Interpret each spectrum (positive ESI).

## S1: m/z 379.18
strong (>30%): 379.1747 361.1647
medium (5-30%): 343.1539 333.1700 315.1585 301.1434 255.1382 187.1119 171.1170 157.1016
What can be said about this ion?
Likely calcium adduct ion: CaC16H34NO4Cl+. (p = 0.55). Retention 6.7 min.

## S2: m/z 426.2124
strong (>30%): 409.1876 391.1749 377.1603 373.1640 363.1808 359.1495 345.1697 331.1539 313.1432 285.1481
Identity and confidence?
Unassigned. Retention 6.8 min.

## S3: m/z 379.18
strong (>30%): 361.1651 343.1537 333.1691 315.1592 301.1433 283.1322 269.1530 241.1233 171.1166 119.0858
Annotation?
Likely calcium adduct ion: CaC16H34NO4Cl+. (p = 0.55). Retention 6.9 min.

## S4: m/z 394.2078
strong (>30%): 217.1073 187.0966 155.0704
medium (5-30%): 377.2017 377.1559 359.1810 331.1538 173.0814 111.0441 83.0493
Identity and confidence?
Small ions: 155.0704 C8H11O3+, 111.0441 C6H7O2+, 83.0493 C5H7O+. Retention 7.0 min.

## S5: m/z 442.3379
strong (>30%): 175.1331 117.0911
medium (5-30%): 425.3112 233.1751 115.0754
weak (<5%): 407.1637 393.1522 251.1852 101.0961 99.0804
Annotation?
Small ions: 117.0911 C6H13O2+, 115.0754 C6H11O2+. Retention 7.0 min.

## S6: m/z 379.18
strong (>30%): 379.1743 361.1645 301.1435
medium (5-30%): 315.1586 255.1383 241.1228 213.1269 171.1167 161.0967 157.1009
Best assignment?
Likely calcium adduct ion: CaC16H34NO4Cl+. (p = 0.55). Retention 7.0 min.

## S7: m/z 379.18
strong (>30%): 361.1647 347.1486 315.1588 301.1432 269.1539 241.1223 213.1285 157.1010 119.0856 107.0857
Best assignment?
Likely calcium adduct ion: CaC16H34NO4Cl+. (p = 0.55). Retention 7.3 min.

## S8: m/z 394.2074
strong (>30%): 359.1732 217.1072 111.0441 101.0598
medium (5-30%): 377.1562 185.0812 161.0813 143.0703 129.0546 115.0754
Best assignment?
Small ions: 161.0813 C7H13O4+, 143.0703 C7H11O3+, 129.0546 C6H9O3+, 115.0754 C6H11O2+, 111.0441 C6H7O2+, 101.0598 C5H9O2+. Retention 7.3 min.

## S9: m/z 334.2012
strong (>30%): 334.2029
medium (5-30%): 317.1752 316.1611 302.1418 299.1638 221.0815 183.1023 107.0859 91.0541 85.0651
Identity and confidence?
Small ions: 107.0859 C8H11+, 91.0541 C7H7+, 85.0651 C5H9O+. Possible markers: 91.0541 (benzyl or tropylium). Retention 7.3 min.

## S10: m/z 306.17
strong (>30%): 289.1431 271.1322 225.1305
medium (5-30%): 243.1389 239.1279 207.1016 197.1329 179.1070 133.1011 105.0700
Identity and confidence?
Small ions: 133.1011 C10H13+, 105.0700 C8H9+. Retention 7.4 min.

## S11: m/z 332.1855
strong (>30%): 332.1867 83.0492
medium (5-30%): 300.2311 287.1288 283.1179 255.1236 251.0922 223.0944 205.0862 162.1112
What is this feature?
Small ions: 83.0492 C5H7O+. Retention 7.6 min.

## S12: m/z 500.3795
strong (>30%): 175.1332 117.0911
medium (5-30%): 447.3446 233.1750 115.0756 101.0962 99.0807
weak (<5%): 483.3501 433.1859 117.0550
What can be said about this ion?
Small ions: 117.0911 C6H13O2+, 115.0756 C6H11O2+, 101.0962 C6H13O+, 99.0807 C6H11O+. Retention 7.8 min.

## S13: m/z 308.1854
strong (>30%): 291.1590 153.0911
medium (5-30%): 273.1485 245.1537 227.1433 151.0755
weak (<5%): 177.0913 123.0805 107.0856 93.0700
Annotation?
Unassigned. Retention 8.0 min.

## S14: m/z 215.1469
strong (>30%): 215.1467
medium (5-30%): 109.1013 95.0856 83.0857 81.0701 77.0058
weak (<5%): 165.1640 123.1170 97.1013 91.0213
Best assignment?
Small ions: 165.1640 C12H21+, 123.1170 C9H15+, 109.1013 C8H13+, 97.1013 C7H13+, 95.0856 C7H11+, 83.0857 C6H11+, 81.0701 C6H9+. Retention 8.2 min.

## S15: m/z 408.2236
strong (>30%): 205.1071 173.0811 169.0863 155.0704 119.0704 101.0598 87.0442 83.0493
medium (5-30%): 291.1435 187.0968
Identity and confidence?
Small ions: 173.0811 C8H13O4+, 169.0863 C9H13O3+, 155.0704 C8H11O3+, 119.0704 C5H11O3+, 101.0598 C5H9O2+, 87.0442 C4H7O2+, 83.0493 C5H7O+. Retention 8.3 min.

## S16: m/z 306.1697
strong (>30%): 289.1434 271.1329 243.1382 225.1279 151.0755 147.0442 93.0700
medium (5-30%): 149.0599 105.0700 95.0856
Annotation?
Small ions: 105.0700 C8H9+, 95.0856 C7H11+, 93.0700 C7H9+. Retention 8.4 min.

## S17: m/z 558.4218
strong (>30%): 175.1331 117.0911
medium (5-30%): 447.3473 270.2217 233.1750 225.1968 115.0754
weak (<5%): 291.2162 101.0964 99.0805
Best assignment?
Small ions: 117.0911 C6H13O2+, 115.0754 C6H11O2+. Retention 8.5 min.

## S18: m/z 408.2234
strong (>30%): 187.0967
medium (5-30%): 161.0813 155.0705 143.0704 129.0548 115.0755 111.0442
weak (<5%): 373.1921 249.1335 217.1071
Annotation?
Small ions: 161.0813 C7H13O4+, 155.0705 C8H11O3+, 143.0704 C7H11O3+, 129.0548 C6H9O3+, 115.0755 C6H11O2+, 111.0442 C6H7O2+. Retention 8.5 min.

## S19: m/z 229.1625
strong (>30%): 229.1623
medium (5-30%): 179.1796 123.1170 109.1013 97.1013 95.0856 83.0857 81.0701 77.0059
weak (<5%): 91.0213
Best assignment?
Small ions: 123.1170 C9H15+, 109.1013 C8H13+, 97.1013 C7H13+, 95.0856 C7H11+, 83.0857 C6H11+, 81.0701 C6H9+. Retention 9.0 min.

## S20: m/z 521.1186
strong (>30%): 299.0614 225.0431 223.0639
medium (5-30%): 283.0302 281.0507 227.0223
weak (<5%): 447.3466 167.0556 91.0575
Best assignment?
Reads as siloxane background ion. (p = 0.95). Retention 10.6 min.

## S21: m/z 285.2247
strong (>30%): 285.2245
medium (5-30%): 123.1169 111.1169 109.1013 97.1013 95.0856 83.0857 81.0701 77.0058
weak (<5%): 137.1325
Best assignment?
Small ions: 137.1325 C10H17+, 123.1169 C9H15+, 111.1169 C8H15+, 109.1013 C8H13+, 97.1013 C7H13+, 95.0856 C7H11+, 83.0857 C6H11+, 81.0701 C6H9+. Retention 10.7 min.

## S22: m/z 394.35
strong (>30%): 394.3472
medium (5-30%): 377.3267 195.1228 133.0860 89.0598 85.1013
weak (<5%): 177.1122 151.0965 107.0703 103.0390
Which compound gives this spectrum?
Small ions: 151.0965 C6H15O4+, 133.0860 C6H13O3+, 107.0703 C4H11O3+, 103.0390 C4H7O3+, 89.0598 C4H9O2+, 85.1013 C6H13+. Possible markers: 133.0860 (polyethylene glycol unit), 89.0598 (polyethylene glycol unit). Retention 10.8 min.

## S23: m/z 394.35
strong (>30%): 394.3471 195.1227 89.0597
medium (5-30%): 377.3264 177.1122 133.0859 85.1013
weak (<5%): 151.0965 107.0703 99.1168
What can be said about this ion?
Small ions: 151.0965 C6H15O4+, 133.0859 C6H13O3+, 107.0703 C4H11O3+, 89.0597 C4H9O2+, 85.1013 C6H13+. Possible markers: 133.0859 (polyethylene glycol unit), 89.0597 (polyethylene glycol unit). Retention 10.9 min.

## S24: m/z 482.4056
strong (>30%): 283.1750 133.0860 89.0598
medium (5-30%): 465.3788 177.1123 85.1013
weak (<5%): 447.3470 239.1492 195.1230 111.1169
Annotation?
Small ions: 133.0860 C6H13O3+, 89.0598 C4H9O2+, 85.1013 C6H13+. Possible markers: 133.0860 (polyethylene glycol unit), 89.0598 (polyethylene glycol unit). Retention 10.9 min.

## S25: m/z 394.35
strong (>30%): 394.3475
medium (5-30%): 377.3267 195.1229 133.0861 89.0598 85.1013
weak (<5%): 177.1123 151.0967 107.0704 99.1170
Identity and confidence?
Small ions: 151.0967 C6H15O4+, 133.0861 C6H13O3+, 107.0704 C4H11O3+, 89.0598 C4H9O2+, 85.1013 C6H13+. Possible markers: 133.0861 (polyethylene glycol unit), 89.0598 (polyethylene glycol unit). Retention 10.9 min.

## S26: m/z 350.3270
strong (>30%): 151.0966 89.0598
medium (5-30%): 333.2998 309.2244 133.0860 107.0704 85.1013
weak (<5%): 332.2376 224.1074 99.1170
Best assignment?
Small ions: 151.0966 C6H15O4+, 133.0860 C6H13O3+, 107.0704 C4H11O3+, 89.0598 C4H9O2+, 85.1013 C6H13+. Possible markers: 133.0860 (polyethylene glycol unit), 89.0598 (polyethylene glycol unit). Retention 11.0 min.

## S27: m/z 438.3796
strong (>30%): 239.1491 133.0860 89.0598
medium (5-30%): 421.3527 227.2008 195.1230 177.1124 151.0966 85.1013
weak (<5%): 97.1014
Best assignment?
Small ions: 151.0966 C6H15O4+, 133.0860 C6H13O3+, 89.0598 C4H9O2+, 85.1013 C6H13+. Possible markers: 133.0860 (polyethylene glycol unit), 89.0598 (polyethylene glycol unit). Retention 11.0 min.

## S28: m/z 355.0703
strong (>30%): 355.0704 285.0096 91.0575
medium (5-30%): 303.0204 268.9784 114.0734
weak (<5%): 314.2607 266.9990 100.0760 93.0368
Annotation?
Reads as siloxane background ion. (p = 0.95). Retention 11.0 min.

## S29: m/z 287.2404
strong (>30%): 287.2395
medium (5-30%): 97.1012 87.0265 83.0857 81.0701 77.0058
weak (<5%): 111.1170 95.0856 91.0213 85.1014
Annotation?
Small ions: 111.1170 C8H15+, 97.1012 C7H13+, 85.1014 C6H13+, 83.0857 C6H11+, 81.0701 C6H9+. Retention 11.0 min.

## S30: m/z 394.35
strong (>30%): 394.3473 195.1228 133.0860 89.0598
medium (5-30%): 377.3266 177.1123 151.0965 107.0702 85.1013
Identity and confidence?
Small ions: 151.0965 C6H15O4+, 133.0860 C6H13O3+, 107.0702 C4H11O3+, 89.0598 C4H9O2+, 85.1013 C6H13+. Possible markers: 133.0860 (polyethylene glycol unit), 89.0598 (polyethylene glycol unit). Retention 11.1 min.

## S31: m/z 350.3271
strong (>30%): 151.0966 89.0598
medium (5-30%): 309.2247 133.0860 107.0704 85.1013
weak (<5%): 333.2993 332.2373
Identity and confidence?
Small ions: 151.0966 C6H15O4+, 133.0860 C6H13O3+, 107.0704 C4H11O3+, 89.0598 C4H9O2+, 85.1013 C6H13+. Possible markers: 133.0860 (polyethylene glycol unit), 89.0598 (polyethylene glycol unit). Retention 11.1 min.

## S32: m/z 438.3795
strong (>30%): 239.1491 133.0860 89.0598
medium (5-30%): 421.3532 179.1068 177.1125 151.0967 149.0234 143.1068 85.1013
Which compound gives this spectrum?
Small ions: 151.0967 C6H15O4+, 143.1068 C8H15O2+, 133.0860 C6H13O3+, 89.0598 C4H9O2+, 85.1013 C6H13+. Possible markers: 133.0860 (polyethylene glycol unit), 89.0598 (polyethylene glycol unit). Retention 11.1 min.

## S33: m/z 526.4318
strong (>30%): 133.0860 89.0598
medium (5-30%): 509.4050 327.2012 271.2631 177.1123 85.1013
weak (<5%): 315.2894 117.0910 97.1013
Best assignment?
Small ions: 133.0860 C6H13O3+, 89.0598 C4H9O2+, 85.1013 C6H13+. Possible markers: 133.0860 (polyethylene glycol unit), 89.0598 (polyethylene glycol unit). Retention 11.1 min.

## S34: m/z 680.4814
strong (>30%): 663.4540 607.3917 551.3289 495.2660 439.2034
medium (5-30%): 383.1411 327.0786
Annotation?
Unknown. Retention 11.1 min.

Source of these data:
Source given for the study: environmental samples
Instrument: Q Exactive
Sample: setting: coral reef, Moorea; material: reef seawater dissolved organic matter (PPL extract); extract: solid-phase extraction (PPL)
Title: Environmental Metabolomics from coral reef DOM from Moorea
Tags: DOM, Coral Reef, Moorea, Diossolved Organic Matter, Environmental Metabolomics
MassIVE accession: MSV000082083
